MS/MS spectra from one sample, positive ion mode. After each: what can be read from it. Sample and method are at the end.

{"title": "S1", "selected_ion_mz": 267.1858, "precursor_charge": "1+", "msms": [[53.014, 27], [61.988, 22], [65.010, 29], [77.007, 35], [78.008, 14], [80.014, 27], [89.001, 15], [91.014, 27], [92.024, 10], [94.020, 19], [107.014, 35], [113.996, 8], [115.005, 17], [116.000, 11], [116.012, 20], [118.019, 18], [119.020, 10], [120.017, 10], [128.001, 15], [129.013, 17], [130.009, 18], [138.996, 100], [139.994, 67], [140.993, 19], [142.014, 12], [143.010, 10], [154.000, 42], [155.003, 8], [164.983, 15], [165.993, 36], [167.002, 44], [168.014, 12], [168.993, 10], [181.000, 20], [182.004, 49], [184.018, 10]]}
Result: Tentative composition C18H23N2+. This scan alone may not settle the call. Some main peaks are unassigned, so the spectrum may be mixed. It comes off at 105 s.

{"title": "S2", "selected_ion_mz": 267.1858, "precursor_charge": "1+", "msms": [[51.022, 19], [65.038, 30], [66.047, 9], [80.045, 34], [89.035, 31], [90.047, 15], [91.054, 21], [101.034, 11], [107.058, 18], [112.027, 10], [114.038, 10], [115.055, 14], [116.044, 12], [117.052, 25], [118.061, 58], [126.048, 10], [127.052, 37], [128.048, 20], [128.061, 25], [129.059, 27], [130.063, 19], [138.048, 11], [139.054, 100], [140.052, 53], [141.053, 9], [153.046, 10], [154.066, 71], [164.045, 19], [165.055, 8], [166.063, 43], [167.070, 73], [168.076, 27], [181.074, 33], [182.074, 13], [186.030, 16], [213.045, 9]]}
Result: Reads as calcium adduct ion (CaC14H29NO+). Estimated probability 0.55. It comes off at 104 s.

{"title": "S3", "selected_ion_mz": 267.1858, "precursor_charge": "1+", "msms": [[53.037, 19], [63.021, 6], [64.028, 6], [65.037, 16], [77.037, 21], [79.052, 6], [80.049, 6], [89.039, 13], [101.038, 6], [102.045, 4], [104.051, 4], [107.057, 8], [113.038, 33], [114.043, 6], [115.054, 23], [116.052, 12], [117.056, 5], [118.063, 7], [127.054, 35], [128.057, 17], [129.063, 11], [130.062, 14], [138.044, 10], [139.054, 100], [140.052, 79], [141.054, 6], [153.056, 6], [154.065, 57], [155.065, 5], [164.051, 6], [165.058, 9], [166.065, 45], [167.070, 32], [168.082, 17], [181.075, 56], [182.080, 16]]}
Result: Reads as calcium adduct ion (CaC14H29NO+). Estimated probability 0.55. It comes off at 102 s.

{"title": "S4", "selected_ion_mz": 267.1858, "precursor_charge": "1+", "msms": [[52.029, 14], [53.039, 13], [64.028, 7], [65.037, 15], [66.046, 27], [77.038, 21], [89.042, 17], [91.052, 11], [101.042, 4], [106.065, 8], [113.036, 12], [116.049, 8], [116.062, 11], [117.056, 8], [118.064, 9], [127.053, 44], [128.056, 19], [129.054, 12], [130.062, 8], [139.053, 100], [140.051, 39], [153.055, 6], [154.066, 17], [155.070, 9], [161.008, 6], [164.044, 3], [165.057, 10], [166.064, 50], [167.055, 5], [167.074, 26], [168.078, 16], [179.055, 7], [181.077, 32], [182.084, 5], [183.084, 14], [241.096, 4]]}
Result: Reads as calcium adduct ion (CaC14H29NO+). Estimated probability 0.55. It comes off at 104 s.

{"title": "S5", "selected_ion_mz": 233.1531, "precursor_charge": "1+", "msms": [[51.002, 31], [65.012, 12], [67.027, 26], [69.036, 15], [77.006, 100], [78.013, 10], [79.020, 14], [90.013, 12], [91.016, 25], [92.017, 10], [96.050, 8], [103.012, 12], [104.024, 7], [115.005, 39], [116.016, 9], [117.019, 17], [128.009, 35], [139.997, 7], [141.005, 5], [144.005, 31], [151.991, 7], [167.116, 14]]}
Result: Ion formula C15H21O2+; adduct and structure open. This scan alone may not settle the call. Some main peaks are unassigned, so the spectrum may be mixed. It comes off at 106 s.

{"title": "S6", "selected_ion_mz": 183.0914, "precursor_charge": "1+", "msms": [[50.014, 58], [51.023, 100, "C4H3+"], [52.030, 24], [53.037, 47, "C4H5+"], [54.032, 18, "C3H4N+"], [62.014, 43], [63.022, 60, "C5H3+"], [64.017, 24, "C4H2N+"], [65.040, 28, "C5H5+"], [74.013, 31], [75.023, 37], [77.037, 53, "C6H5+"], [80.048, 71, "C5H6N+"], [89.037, 98, "C7H5+ (loss of C5H6N2)"], [95.046, 17], [98.017, 17], [101.036, 50], [102.038, 22], [107.059, 15, "C6H7N2+ (loss of C6H4)"], [110.013, 20], [113.038, 61, "C9H5+ (loss of C3H6N2)"], [114.043, 25], [115.060, 16], [116.049, 19, "C8H6N+ (loss of C4H5N)"], [125.036, 15], [126.048, 30], [127.054, 45, "C10H7+ (loss of C2H4N2)"], [128.057, 36], [129.049, 23], [139.054, 70, "C11H7+ (loss of CH4N2)"], [140.056, 47], [151.045, 22], [152.044, 17], [154.061, 33], [155.069, 42], [179.054, 21]]}
Result: Likely formula C12H10N2 ([M+H]+, ion C12H11N2+). This scan alone may not settle the call. Estimated probability 0.92. It comes off at 104 s.

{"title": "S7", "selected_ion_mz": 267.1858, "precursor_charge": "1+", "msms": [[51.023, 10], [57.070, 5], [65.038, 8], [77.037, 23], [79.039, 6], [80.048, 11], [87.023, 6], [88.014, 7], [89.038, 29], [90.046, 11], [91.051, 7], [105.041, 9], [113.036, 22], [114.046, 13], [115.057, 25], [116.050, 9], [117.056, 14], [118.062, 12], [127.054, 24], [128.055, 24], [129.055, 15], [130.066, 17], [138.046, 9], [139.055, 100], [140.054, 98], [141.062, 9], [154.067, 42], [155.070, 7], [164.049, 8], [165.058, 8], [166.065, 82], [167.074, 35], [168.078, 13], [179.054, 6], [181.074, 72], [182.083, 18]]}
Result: Reads as calcium adduct ion (CaC14H29NO+). Estimated probability 0.55. It comes off at 102 s.

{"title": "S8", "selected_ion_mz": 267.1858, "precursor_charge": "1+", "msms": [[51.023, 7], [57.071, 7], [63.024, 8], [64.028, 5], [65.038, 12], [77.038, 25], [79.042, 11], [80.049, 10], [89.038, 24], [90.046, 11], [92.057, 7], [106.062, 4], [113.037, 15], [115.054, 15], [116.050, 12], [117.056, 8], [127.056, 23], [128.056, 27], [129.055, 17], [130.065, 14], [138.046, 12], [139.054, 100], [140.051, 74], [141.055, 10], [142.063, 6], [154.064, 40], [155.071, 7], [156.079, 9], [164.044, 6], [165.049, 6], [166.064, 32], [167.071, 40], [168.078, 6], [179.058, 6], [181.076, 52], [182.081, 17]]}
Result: Reads as calcium adduct ion (CaC14H29NO+). Estimated probability 0.55. It comes off at 101 s.

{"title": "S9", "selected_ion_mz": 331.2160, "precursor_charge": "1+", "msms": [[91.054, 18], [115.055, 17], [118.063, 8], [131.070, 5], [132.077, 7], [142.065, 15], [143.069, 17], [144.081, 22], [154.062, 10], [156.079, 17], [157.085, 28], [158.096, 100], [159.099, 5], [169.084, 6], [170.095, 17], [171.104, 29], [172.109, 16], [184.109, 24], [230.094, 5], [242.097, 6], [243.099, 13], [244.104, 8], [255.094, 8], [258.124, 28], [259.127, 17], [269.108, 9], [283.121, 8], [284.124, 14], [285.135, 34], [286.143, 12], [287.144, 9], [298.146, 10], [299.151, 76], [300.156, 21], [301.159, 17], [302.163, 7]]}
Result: Tentatively CN1C(=CC2=[N+](C)c3ccccc3C2(C)C)C(C)(C)c2ccccc21 (C23H27N2, [M]+). Some main peaks are unassigned, so the spectrum may be mixed. It comes off at 102 s.

{"title": "S10", "selected_ion_mz": 233.1531, "precursor_charge": "1+", "msms": [[51.023, 14, "C4H3+"], [53.038, 4, "C4H5+"], [53.976, 14], [54.045, 17], [55.053, 12, "C4H7+"], [65.038, 27, "C5H5+"], [68.979, 9], [68.999, 10], [74.015, 3], [75.021, 13], [77.038, 100, "C6H5+"], [78.044, 8], [81.060, 6], [89.035, 7], [91.056, 23], [92.053, 8], [115.052, 9], [116.055, 13], [126.047, 6], [127.059, 12], [128.067, 9], [129.066, 5], [135.014, 3], [157.060, 9], [165.067, 11]]}
Result: Likely formula C15H20O2 ([M+H]+, ion C15H21O2+). Estimated probability 0.81. It comes off at 107 s.

{"title": "S11", "selected_ion_mz": 183.0914, "precursor_charge": "1+", "msms": [[51.022, 16, "C4H3+"], [53.038, 48, "C4H5+"], [54.042, 16], [62.014, 18], [63.023, 31, "C5H3+"], [65.038, 46, "C5H5+"], [75.020, 25], [76.026, 25], [77.039, 66, "C6H5+"], [78.045, 25], [87.022, 48], [89.039, 100, "C7H5+ (loss of C5H6N2)"], [93.060, 9], [98.015, 10], [99.020, 26], [101.037, 27, "C8H5+ (loss of C4H6N2)"], [102.047, 26], [105.047, 8], [111.022, 8], [113.038, 51, "C9H5+ (loss of C3H6N2)"], [114.041, 20], [115.037, 16], [115.056, 13], [116.047, 14], [126.047, 9], [127.054, 40, "C10H7+ (loss of C2H4N2)"], [128.047, 14], [137.039, 18], [138.040, 8], [139.051, 33], [140.063, 11], [155.068, 17], [164.044, 8], [165.051, 11], [179.057, 29], [181.066, 20]]}
Result: Tentative composition C12H11N2+. Estimated probability 0.59. It comes off at 102 s.

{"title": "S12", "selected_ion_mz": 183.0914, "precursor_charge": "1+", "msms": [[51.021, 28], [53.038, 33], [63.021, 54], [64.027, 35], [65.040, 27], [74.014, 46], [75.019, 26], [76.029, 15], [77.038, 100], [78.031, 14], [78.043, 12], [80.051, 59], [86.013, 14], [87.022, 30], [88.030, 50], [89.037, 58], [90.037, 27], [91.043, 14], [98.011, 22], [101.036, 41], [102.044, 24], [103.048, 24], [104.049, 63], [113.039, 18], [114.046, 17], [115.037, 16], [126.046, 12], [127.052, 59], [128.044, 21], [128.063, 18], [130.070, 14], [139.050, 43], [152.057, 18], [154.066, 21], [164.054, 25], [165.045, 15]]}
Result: Ion formula C12H11N2+; adduct and structure open. This scan alone may not settle the call. It comes off at 103 s.

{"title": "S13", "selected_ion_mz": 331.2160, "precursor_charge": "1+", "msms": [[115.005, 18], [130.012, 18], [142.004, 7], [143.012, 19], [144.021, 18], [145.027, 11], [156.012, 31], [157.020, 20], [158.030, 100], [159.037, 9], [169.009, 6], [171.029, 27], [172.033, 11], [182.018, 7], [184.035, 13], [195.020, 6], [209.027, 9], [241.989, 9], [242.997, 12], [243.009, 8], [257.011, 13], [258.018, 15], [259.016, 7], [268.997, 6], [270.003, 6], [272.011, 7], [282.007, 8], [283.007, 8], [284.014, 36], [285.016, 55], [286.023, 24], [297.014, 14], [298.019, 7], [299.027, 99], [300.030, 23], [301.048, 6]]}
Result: Tentative composition C23H27N2+. This scan alone may not settle the call. Some main peaks are unassigned, so the spectrum may be mixed. It comes off at 105 s.

{"title": "S14", "selected_ion_mz": 233.1531, "precursor_charge": "1+", "msms": [[51.021, 19], [53.038, 61, "C4H5+"], [54.047, 12], [55.018, 24, "C3H3O+"], [65.037, 78], [67.015, 11], [77.038, 79, "C6H5+"], [78.044, 60], [79.051, 26], [80.055, 33], [89.038, 7, "C7H5+"], [91.054, 88, "C7H7+"], [92.055, 35], [103.051, 14], [104.064, 5], [115.054, 32, "C9H7+"], [127.048, 20], [128.060, 100], [129.062, 11], [131.046, 13], [163.057, 25], [201.050, 23]]}
Result: Likely formula C15H20O2 ([M+H]+, ion C15H21O2+). Estimated probability 0.71. It comes off at 106 s.

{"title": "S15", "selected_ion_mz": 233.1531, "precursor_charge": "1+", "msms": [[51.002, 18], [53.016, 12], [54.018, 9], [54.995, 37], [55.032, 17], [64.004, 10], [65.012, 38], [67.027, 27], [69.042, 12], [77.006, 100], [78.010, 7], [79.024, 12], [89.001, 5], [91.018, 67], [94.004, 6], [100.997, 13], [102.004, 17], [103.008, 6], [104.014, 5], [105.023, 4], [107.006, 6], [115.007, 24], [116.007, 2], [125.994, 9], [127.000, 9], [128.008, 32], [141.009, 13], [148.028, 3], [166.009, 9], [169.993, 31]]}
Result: Ion formula C15H21O2+; adduct and structure open. This scan alone may not settle the call. Some main peaks are unassigned, so the spectrum may be mixed. It comes off at 105 s.

{"title": "S16", "selected_ion_mz": 331.2160, "precursor_charge": "1+", "msms": [[77.037, 7, "C6H5+"], [91.055, 9, "C7H7+"], [115.053, 26, "C9H7+"], [116.054, 9], [118.065, 8, "C8H8N+"], [130.067, 5], [134.094, 6], [142.065, 6, "C10H8N+"], [143.071, 15], [144.080, 12, "C10H10N+"], [145.085, 8], [156.082, 19], [157.087, 31], [158.095, 100, "C11H12N+"], [159.099, 19], [167.067, 7], [168.080, 6, "C12H10N+"], [170.095, 13, "C12H12N+"], [171.103, 46], [182.095, 7, "C13H12N+"], [184.112, 18, "C13H14N+"], [202.075, 5], [243.100, 9], [244.103, 8], [257.119, 6], [258.124, 23], [259.125, 11], [260.125, 7], [270.112, 12], [284.136, 9], [285.135, 53], [286.143, 14], [298.142, 6], [299.151, 63], [300.157, 18], [301.163, 8]]}
Result: Tentatively CN1C(=CC2=[N+](C)c3ccccc3C2(C)C)C(C)(C)c2ccccc21 (C23H27N2, [M]+). Estimated probability 0.60. It comes off at 101 s.
Chance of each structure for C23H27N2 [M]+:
- CN1C(=CC2=[N+](C)c3ccccc3C2(C)C)C(C)(C)c2ccccc21 (60%)
- none of these (40%)

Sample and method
Source: Antarctic bacteria
MS platform: Agilent QTOF
Medium: ES
Study: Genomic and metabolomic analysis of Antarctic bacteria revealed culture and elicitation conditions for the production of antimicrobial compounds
